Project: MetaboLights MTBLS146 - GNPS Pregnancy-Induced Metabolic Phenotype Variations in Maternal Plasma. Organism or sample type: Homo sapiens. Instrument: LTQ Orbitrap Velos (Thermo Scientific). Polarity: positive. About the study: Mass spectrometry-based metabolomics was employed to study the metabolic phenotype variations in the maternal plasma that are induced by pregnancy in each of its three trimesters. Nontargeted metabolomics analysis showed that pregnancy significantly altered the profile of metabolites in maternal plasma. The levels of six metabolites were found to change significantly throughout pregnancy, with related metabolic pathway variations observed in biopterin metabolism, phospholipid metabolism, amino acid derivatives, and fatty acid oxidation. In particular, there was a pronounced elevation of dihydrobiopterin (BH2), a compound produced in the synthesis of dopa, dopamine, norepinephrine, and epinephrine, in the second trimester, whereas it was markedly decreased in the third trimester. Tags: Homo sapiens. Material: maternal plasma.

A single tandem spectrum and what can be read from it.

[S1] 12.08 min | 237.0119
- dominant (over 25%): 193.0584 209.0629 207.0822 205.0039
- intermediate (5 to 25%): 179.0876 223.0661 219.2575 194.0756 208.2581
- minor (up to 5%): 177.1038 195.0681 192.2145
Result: Reads as inorganic or metal-containing ion. This scan alone may not settle the call.
